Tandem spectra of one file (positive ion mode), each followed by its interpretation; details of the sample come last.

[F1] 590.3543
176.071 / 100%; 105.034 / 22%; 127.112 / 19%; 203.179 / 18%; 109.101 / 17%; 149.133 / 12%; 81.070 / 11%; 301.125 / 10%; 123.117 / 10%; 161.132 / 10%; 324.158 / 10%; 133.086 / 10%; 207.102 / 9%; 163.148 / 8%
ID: Ion formula probably C29H52NO11+. This scan alone may not settle the call. Eluted at 6.5 min.
Annotated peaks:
m/z 81.070 C6H9+
m/z 105.034 C7H5O+
m/z 109.101 C8H13+
m/z 123.117 C9H15+
m/z 127.112 C8H15O+
m/z 133.086 C6H13O3+
m/z 149.133 C11H17+
m/z 161.132 C12H17+
m/z 163.148 C12H19+
m/z 176.071 C10H10NO2+
m/z 203.179 C15H23+
m/z 207.102 C12H15O3+

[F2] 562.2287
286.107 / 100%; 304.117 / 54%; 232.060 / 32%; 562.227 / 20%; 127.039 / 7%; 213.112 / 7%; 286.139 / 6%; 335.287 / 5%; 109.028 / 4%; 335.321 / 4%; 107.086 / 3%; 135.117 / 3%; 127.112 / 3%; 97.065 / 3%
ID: Formula candidates: C28H36NO11+ 0.68. If C28H36NO11+: assigned ions: 304.117 C16H18NO5+, 286.107 C16H16NO4+, 232.060 C12H10NO4+, 213.112 C11H17O4+, 127.039 C6H7O3+. Eluted at 6.5 min.

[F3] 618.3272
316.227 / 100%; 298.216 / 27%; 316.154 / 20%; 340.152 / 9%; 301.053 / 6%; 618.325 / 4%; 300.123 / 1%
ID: Formula candidates: C33H48NO10+ 0.61. If C33H48NO10+: fragments: 316.227 C20H30NO2+, 316.154 C18H22NO4+, 298.216 C20H28NO+. Eluted at 6.5 min.

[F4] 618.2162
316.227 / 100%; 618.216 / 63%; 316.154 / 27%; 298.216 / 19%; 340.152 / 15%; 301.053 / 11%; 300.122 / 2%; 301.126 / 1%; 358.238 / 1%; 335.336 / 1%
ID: Formula candidates: C28H37NNaO13+ 0.53. Top candidate: [M+Na]+ of C28H37NO13. If C28H37NNaO13+: assigned ions: 340.152 C18H23NNaO4+, 316.227 C20H30NO2+, 301.053 C10H14NaO9+, 298.216 C20H28NO+. Eluted at 6.5 min.

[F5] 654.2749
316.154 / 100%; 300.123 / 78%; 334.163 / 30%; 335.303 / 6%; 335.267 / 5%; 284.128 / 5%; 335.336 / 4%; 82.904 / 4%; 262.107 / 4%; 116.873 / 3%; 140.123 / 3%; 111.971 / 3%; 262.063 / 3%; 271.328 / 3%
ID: Ion formula probably C31H44NO14+. This scan alone may not settle the call. Eluted at 6.6 min.
Annotated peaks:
m/z 284.128 C17H18NO3+
m/z 300.123 C17H18NO4+
m/z 316.154 C18H22NO4+

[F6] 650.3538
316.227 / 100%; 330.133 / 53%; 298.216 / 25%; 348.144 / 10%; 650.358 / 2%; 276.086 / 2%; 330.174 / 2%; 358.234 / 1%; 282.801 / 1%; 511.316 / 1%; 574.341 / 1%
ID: Formula candidates: C34H52NO11+ 0.55. If C34H52NO11+: assigned ions: 348.144 C18H22NO6+, 330.133 C18H20NO5+, 316.227 C20H30NO2+, 298.216 C20H28NO+. Eluted at 6.6 min.

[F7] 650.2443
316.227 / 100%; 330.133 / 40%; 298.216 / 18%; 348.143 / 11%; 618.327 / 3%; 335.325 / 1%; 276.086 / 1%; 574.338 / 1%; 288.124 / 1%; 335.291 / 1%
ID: Formula candidates: C31H40NO14+ 0.78. If C31H40NO14+: main product ions: 348.143 C18H22NO6+, 330.133 C18H20NO5+, 316.227 C20H30NO2+, 298.216 C20H28NO+. Eluted at 6.6 min.

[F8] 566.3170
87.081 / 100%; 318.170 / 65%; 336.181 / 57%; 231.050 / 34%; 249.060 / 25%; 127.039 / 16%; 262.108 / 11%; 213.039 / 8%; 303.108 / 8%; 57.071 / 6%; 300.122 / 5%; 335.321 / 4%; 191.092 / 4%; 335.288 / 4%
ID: Ion C26H48NO12+, likely [M+NH4]+ of C26H44O12; structure open. Eluted at 6.6 min.
Annotated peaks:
m/z 57.071 C4H9+
m/z 87.081 C5H11O+
m/z 127.039 C6H7O3+
m/z 191.092 C8H15O5+
m/z 213.039 C9H9O6+
m/z 231.050 C9H11O7+
m/z 249.060 C9H13O8+
m/z 262.108 C14H16NO4+
m/z 300.122 C17H18NO4+
m/z 303.108 C13H19O8+

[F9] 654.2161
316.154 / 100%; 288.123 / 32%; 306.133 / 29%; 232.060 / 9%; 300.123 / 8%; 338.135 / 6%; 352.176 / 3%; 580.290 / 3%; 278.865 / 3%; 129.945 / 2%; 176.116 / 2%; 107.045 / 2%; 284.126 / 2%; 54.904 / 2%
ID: Formula candidates: C28H36N3O15+ 0.09. Eluted at 6.7 min.

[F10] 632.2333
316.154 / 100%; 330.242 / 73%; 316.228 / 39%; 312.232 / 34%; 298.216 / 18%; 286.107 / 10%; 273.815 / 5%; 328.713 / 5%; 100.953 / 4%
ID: Ion formula probably C29H39NNaO13+. Another ion of the same compound would help confirm this. Eluted at 6.7 min.
Annotated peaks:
m/z 286.107 C16H16NO4+
m/z 298.216 C20H28NO+
m/z 316.228 C20H30NO2+

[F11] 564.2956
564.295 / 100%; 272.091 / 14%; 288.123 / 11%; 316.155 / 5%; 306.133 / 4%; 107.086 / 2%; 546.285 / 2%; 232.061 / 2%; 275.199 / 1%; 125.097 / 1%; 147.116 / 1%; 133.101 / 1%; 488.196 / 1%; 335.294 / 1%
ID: Formula candidates: C33H42NO7+ 0.64; C28H47NNaO7S+ 0.29. If C33H42NO7+: assigned ions: 546.285 C33H40NO6+, 316.155 C18H22NO4+, 306.133 C16H20NO5+, 288.123 C16H18NO4+, 272.091 C15H14NO4+, 232.061 C12H10NO4+, 147.116 C11H15+, 133.101 C10H13+, 125.097 C8H13O+, 107.086 C8H11+. Mass differences fit H2O to 546.285. Eluted at 6.8 min.

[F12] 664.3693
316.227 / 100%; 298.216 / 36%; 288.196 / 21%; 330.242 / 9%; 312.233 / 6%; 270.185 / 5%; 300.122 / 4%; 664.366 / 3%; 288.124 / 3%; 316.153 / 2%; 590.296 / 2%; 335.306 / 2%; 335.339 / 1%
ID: Formula candidates: C35H54NO11+ 0.63. If C35H54NO11+: assigned ions: 330.242 C21H32NO2+, 316.227 C20H30NO2+, 312.233 C21H30NO+, 298.216 C20H28NO+, 288.196 C18H26NO2+, 270.185 C18H24NO+. Eluted at 6.8 min.

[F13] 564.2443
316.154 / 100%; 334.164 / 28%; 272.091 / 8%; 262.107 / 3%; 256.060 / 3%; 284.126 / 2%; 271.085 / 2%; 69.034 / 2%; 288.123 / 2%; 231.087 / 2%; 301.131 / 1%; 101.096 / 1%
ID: Ion C28H38NO11+, likely [M+H]+ of C28H37NO11; structure open. Eluted at 6.8 min.
Annotated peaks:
m/z 272.091 C15H14NO4+
m/z 316.154 C18H22NO4+
m/z 334.164 C18H24NO5+

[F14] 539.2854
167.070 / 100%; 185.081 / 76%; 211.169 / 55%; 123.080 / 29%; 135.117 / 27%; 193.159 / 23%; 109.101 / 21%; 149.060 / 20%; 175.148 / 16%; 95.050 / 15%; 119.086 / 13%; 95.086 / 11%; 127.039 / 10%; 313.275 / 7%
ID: Formula candidates: C28H43O10+ 0.83. If C28H43O10+: fragments: 313.275 C19H37O3+, 211.169 C13H23O2+, 193.159 C13H21O+, 185.081 C9H13O4+, 175.148 C13H19+, 167.070 C9H11O3+, 149.060 C9H9O2+, 135.117 C10H15+, 127.039 C6H7O3+, 123.080 C8H11O+, 119.086 C9H11+, 109.101 C8H13+, 95.086 C7H11+, 95.050 C6H7O+. Eluted at 6.9 min.

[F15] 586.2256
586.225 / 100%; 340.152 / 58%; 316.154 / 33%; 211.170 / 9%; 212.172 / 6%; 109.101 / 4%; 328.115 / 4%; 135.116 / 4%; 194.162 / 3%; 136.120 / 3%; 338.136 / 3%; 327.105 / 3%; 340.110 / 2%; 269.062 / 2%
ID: Ion formula probably C28H37NNaO11+. Another ion of the same compound would help confirm this. Eluted at 6.9 min.
Annotated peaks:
m/z 109.101 C8H13+
m/z 135.116 C10H15+
m/z 211.170 C13H23O2+
m/z 269.062 C10H14NaO7+
m/z 327.105 C13H20NaO8+
m/z 328.115 C16H19NNaO5+
m/z 338.136 C18H21NNaO4+
m/z 340.152 C18H23NNaO4+
m/z 586.225 C28H37NNaO11+ (precursor)

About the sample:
Species: Ptelea trifoliata
MS platform: Orbitrap Fusion
Study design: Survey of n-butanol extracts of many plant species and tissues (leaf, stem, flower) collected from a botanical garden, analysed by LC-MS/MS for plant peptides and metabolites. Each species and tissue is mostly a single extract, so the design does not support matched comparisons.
Setting: botanical garden, adult live plants
Material: leaf
Study: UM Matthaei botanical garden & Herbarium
